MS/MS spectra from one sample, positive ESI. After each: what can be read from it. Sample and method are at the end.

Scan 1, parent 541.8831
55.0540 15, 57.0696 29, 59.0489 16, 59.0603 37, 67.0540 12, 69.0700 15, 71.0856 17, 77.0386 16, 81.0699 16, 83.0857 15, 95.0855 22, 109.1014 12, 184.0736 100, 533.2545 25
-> Low-mass fragments fit 109.1014 C8H13+, 95.0855 C7H11+, 83.0857 C6H11+, 81.0699 C6H9+, 77.0386 C6H5+, 71.0856 C5H11+, 69.0700 C5H9+, 67.0540 C5H7+, 59.0603 C2H7N2+, 59.0489 C3H7O+, 57.0696 C4H9+, 55.0540 C4H7+. tR 17.1 min.

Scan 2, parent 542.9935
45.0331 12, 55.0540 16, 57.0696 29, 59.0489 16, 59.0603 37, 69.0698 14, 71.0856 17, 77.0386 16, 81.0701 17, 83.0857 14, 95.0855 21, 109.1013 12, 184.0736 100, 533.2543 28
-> Low-mass fragments fit 109.1013 C8H13+, 95.0855 C7H11+, 83.0857 C6H11+, 81.0701 C6H9+, 77.0386 C6H5+, 71.0856 C5H11+, 69.0698 C5H9+, 59.0603 C2H7N2+, 59.0489 C3H7O+, 57.0696 C4H9+, 55.0540 C4H7+, 45.0331 C2H5O+. tR 17.1 min.

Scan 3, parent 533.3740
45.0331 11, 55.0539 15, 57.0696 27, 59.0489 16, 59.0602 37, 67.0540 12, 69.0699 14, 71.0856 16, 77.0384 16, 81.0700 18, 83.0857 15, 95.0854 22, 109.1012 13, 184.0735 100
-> Low-mass fragments fit 109.1012 C8H13+, 95.0854 C7H11+, 83.0857 C6H11+, 81.0700 C6H9+, 77.0384 C6H5+, 71.0856 C5H11+, 69.0699 C5H9+, 67.0540 C5H7+, 59.0602 C2H7N2+, 59.0489 C3H7O+, 57.0696 C4H9+, 55.0539 C4H7+, 45.0331 C2H5O+. tR 17.1 min.

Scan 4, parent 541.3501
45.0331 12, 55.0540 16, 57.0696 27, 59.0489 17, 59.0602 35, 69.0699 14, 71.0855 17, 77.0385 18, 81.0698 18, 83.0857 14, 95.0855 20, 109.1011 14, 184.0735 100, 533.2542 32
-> Low-mass fragments fit 109.1011 C8H13+, 95.0855 C7H11+, 83.0857 C6H11+, 81.0698 C6H9+, 77.0385 C6H5+, 71.0855 C5H11+, 69.0699 C5H9+, 59.0602 C2H7N2+, 59.0489 C3H7O+, 57.0696 C4H9+, 55.0540 C4H7+, 45.0331 C2H5O+. tR 17.1 min.

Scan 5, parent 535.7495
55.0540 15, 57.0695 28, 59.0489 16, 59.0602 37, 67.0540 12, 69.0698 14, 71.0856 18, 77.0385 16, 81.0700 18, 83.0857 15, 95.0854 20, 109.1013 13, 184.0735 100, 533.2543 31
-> Low-mass fragments fit 109.1013 C8H13+, 95.0854 C7H11+, 83.0857 C6H11+, 81.0700 C6H9+, 77.0385 C6H5+, 71.0856 C5H11+, 69.0698 C5H9+, 67.0540 C5H7+, 59.0602 C2H7N2+, 59.0489 C3H7O+, 57.0695 C4H9+, 55.0540 C4H7+. tR 17.2 min.

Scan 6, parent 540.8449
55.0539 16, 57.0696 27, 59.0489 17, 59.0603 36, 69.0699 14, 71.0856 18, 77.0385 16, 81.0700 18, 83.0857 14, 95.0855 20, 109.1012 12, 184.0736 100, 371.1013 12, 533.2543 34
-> Low-mass fragments fit 109.1012 C8H13+, 95.0855 C7H11+, 83.0857 C6H11+, 81.0700 C6H9+, 77.0385 C6H5+, 71.0856 C5H11+, 69.0699 C5H9+, 59.0603 C2H7N2+, 59.0489 C3H7O+, 57.0696 C4H9+, 55.0539 C4H7+. tR 17.2 min.

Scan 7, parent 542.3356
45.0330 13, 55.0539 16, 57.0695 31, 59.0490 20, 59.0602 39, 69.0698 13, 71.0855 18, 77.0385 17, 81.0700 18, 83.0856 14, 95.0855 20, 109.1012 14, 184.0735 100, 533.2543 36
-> Low-mass fragments fit 109.1012 C8H13+, 95.0855 C7H11+, 83.0856 C6H11+, 81.0700 C6H9+, 77.0385 C6H5+, 71.0855 C5H11+, 69.0698 C5H9+, 59.0602 C2H7N2+, 59.0490 C3H7O+, 57.0695 C4H9+, 55.0539 C4H7+. tR 17.2 min.

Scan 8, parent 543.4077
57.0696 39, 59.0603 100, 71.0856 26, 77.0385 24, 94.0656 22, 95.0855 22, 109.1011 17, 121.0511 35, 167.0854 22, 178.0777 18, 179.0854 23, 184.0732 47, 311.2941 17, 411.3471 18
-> Low-mass fragments fit 121.0511 C5H5N4+, 109.1011 C8H13+, 95.0855 C7H11+, 94.0656 C6H8N+, 77.0385 C6H5+, 71.0856 C5H11+, 59.0603 C2H7N2+, 57.0696 C4H9+. tR 17.2 min.

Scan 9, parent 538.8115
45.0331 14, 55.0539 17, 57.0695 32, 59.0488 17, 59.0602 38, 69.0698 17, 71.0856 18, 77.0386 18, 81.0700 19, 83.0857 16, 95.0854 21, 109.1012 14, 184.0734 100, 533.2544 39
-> Low-mass fragments fit 109.1012 C8H13+, 95.0854 C7H11+, 83.0857 C6H11+, 81.0700 C6H9+, 77.0386 C6H5+, 71.0856 C5H11+, 69.0698 C5H9+, 59.0602 C2H7N2+, 59.0488 C3H7O+, 57.0695 C4H9+, 55.0539 C4H7+, 45.0331 C2H5O+. tR 17.2 min.

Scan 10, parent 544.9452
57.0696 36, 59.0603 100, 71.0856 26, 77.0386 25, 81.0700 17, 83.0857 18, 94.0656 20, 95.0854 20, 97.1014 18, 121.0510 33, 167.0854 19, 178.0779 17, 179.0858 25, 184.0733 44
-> Low-mass fragments fit 121.0510 C5H5N4+, 97.1014 C7H13+, 95.0854 C7H11+, 94.0656 C6H8N+, 83.0857 C6H11+, 81.0700 C6H9+, 77.0386 C6H5+, 71.0856 C5H11+, 59.0603 C2H7N2+, 57.0696 C4H9+. tR 17.2 min.

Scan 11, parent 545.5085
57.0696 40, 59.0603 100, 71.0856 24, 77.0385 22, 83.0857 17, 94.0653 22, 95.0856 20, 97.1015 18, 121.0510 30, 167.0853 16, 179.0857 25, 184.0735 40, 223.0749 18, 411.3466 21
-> Low-mass fragments fit 121.0510 C5H5N4+, 97.1015 C7H13+, 95.0856 C7H11+, 94.0653 C6H8N+, 83.0857 C6H11+, 77.0385 C6H5+, 71.0856 C5H11+, 59.0603 C2H7N2+, 57.0696 C4H9+. tR 17.2 min.

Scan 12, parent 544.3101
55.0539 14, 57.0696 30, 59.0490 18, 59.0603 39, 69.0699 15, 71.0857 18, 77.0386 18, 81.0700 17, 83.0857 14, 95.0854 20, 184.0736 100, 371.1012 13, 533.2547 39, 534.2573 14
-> Low-mass fragments fit 95.0854 C7H11+, 83.0857 C6H11+, 81.0700 C6H9+, 77.0386 C6H5+, 71.0857 C5H11+, 69.0699 C5H9+, 59.0603 C2H7N2+, 59.0490 C3H7O+, 57.0696 C4H9+, 55.0539 C4H7+. tR 17.2 min.

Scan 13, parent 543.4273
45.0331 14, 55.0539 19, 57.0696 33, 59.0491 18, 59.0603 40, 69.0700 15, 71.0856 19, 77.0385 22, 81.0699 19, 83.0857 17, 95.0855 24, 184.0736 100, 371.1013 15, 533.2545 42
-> Low-mass fragments fit 95.0855 C7H11+, 83.0857 C6H11+, 81.0699 C6H9+, 77.0385 C6H5+, 71.0856 C5H11+, 69.0700 C5H9+, 59.0603 C2H7N2+, 59.0491 C3H7O+, 57.0696 C4H9+, 55.0539 C4H7+, 45.0331 C2H5O+. tR 17.3 min.

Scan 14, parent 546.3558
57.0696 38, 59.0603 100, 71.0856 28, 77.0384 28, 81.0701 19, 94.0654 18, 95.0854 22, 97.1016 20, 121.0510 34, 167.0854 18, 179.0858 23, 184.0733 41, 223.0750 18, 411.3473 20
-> Low-mass fragments fit 121.0510 C5H5N4+, 97.1016 C7H13+, 95.0854 C7H11+, 94.0654 C6H8N+, 81.0701 C6H9+, 77.0384 C6H5+, 71.0856 C5H11+, 59.0603 C2H7N2+, 57.0696 C4H9+. tR 17.3 min.

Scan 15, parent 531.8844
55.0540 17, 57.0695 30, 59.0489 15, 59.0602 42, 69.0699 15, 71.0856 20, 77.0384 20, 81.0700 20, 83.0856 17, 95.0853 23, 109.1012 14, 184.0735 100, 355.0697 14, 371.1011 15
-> Low-mass fragments fit 109.1012 C8H13+, 95.0853 C7H11+, 83.0856 C6H11+, 81.0700 C6H9+, 77.0384 C6H5+, 71.0856 C5H11+, 69.0699 C5H9+, 59.0602 C2H7N2+, 59.0489 C3H7O+, 57.0695 C4H9+, 55.0540 C4H7+. tR 17.3 min.

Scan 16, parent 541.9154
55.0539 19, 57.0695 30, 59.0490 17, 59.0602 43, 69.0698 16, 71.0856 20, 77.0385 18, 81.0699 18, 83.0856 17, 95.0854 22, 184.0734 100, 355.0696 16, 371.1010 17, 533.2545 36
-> Low-mass fragments fit 95.0854 C7H11+, 83.0856 C6H11+, 81.0699 C6H9+, 77.0385 C6H5+, 71.0856 C5H11+, 69.0698 C5H9+, 59.0602 C2H7N2+, 59.0490 C3H7O+, 57.0695 C4H9+, 55.0539 C4H7+. tR 17.3 min.

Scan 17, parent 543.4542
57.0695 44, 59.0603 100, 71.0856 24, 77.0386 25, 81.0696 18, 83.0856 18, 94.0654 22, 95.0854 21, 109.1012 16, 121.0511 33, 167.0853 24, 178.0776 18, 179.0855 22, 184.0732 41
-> Low-mass fragments fit 121.0511 C5H5N4+, 109.1012 C8H13+, 95.0854 C7H11+, 94.0654 C6H8N+, 83.0856 C6H11+, 81.0696 C6H9+, 77.0386 C6H5+, 71.0856 C5H11+, 59.0603 C2H7N2+, 57.0695 C4H9+. tR 17.3 min.

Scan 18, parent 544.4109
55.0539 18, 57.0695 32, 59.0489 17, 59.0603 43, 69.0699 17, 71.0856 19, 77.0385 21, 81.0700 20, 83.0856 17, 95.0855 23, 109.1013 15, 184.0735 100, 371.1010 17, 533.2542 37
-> Low-mass fragments fit 109.1013 C8H13+, 95.0855 C7H11+, 83.0856 C6H11+, 81.0700 C6H9+, 77.0385 C6H5+, 71.0856 C5H11+, 69.0699 C5H9+, 59.0603 C2H7N2+, 59.0489 C3H7O+, 57.0695 C4H9+, 55.0539 C4H7+. tR 17.3 min.

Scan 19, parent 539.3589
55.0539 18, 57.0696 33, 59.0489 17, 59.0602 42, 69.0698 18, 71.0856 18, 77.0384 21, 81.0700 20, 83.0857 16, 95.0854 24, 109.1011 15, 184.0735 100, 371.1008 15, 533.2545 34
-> Low-mass fragments fit 109.1011 C8H13+, 95.0854 C7H11+, 83.0857 C6H11+, 81.0700 C6H9+, 77.0384 C6H5+, 71.0856 C5H11+, 69.0698 C5H9+, 59.0602 C2H7N2+, 59.0489 C3H7O+, 57.0696 C4H9+, 55.0539 C4H7+. tR 17.3 min.

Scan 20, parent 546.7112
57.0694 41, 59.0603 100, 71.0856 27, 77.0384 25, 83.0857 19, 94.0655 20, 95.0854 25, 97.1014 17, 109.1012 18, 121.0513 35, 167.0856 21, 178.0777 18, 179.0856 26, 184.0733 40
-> Low-mass fragments fit 121.0513 C5H5N4+, 109.1012 C8H13+, 97.1014 C7H13+, 95.0854 C7H11+, 94.0655 C6H8N+, 83.0857 C6H11+, 77.0384 C6H5+, 71.0856 C5H11+, 59.0603 C2H7N2+. tR 17.3 min.

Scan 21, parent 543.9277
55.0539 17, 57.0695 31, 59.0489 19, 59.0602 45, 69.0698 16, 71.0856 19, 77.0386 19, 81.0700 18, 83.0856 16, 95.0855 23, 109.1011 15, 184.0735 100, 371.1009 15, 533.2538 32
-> Low-mass fragments fit 109.1011 C8H13+, 95.0855 C7H11+, 83.0856 C6H11+, 81.0700 C6H9+, 77.0386 C6H5+, 71.0856 C5H11+, 69.0698 C5H9+, 59.0602 C2H7N2+, 59.0489 C3H7O+, 57.0695 C4H9+, 55.0539 C4H7+. tR 17.3 min.

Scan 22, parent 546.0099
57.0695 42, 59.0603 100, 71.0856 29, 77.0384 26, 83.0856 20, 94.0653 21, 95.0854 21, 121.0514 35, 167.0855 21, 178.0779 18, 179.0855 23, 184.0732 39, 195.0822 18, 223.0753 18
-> Low-mass fragments fit 121.0514 C5H5N4+, 95.0854 C7H11+, 94.0653 C6H8N+, 83.0856 C6H11+, 77.0384 C6H5+, 71.0856 C5H11+, 59.0603 C2H7N2+, 57.0695 C4H9+. tR 17.4 min.

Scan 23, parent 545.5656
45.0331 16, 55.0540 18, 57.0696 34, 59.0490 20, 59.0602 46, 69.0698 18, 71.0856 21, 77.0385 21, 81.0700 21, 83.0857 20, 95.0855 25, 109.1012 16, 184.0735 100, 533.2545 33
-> Low-mass fragments fit 109.1012 C8H13+, 95.0855 C7H11+, 83.0857 C6H11+, 81.0700 C6H9+, 77.0385 C6H5+, 71.0856 C5H11+, 69.0698 C5H9+, 59.0602 C2H7N2+, 59.0490 C3H7O+, 57.0696 C4H9+, 55.0540 C4H7+, 45.0331 C2H5O+. tR 17.4 min.

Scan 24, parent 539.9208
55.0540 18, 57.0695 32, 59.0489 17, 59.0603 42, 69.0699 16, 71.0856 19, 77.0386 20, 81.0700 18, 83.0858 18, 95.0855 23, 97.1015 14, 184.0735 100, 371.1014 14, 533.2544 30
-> Low-mass fragments fit 97.1015 C7H13+, 95.0855 C7H11+, 83.0858 C6H11+, 81.0700 C6H9+, 77.0386 C6H5+, 71.0856 C5H11+, 69.0699 C5H9+, 59.0603 C2H7N2+, 59.0489 C3H7O+, 57.0695 C4H9+, 55.0540 C4H7+. tR 17.4 min.

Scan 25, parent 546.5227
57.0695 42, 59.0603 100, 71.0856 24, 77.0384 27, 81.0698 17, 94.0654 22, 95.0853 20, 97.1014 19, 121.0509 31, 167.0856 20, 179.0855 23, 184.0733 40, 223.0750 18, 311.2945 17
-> Low-mass fragments fit 121.0509 C5H5N4+, 97.1014 C7H13+, 95.0853 C7H11+, 94.0654 C6H8N+, 81.0698 C6H9+, 77.0384 C6H5+, 71.0856 C5H11+, 59.0603 C2H7N2+, 57.0695 C4H9+. tR 17.4 min.

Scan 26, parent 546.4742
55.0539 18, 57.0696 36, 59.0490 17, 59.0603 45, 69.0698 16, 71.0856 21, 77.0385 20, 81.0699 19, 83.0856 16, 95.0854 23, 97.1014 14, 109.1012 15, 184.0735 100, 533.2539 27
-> Low-mass fragments fit 109.1012 C8H13+, 97.1014 C7H13+, 95.0854 C7H11+, 83.0856 C6H11+, 81.0699 C6H9+, 77.0385 C6H5+, 71.0856 C5H11+, 69.0698 C5H9+, 59.0603 C2H7N2+, 59.0490 C3H7O+, 57.0696 C4H9+, 55.0539 C4H7+. tR 17.4 min.

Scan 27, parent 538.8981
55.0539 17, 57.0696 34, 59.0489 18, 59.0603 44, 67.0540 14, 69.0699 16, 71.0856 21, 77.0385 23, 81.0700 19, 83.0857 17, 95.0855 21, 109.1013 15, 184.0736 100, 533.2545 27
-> Low-mass fragments fit 109.1013 C8H13+, 95.0855 C7H11+, 83.0857 C6H11+, 81.0700 C6H9+, 77.0385 C6H5+, 71.0856 C5H11+, 69.0699 C5H9+, 67.0540 C5H7+, 59.0603 C2H7N2+, 59.0489 C3H7O+, 57.0696 C4H9+, 55.0539 C4H7+. tR 17.4 min.

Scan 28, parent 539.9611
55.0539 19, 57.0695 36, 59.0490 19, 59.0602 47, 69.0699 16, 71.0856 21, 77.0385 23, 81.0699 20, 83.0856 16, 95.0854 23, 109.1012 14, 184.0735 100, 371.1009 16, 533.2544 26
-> Low-mass fragments fit 109.1012 C8H13+, 95.0854 C7H11+, 83.0856 C6H11+, 81.0699 C6H9+, 77.0385 C6H5+, 71.0856 C5H11+, 69.0699 C5H9+, 59.0602 C2H7N2+, 59.0490 C3H7O+, 57.0695 C4H9+, 55.0539 C4H7+. tR 17.4 min.

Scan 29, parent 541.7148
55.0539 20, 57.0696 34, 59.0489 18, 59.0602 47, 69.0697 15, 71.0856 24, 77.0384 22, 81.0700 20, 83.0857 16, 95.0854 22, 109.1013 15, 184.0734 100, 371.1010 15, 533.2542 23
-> Low-mass fragments fit 109.1013 C8H13+, 95.0854 C7H11+, 83.0857 C6H11+, 81.0700 C6H9+, 77.0384 C6H5+, 71.0856 C5H11+, 69.0697 C5H9+, 59.0602 C2H7N2+, 59.0489 C3H7O+, 57.0696 C4H9+, 55.0539 C4H7+. tR 17.4 min.

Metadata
Species named by the depositors: Water
Material: river water passive sampler extract
Method: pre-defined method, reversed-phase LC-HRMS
Keywords: Network
Repository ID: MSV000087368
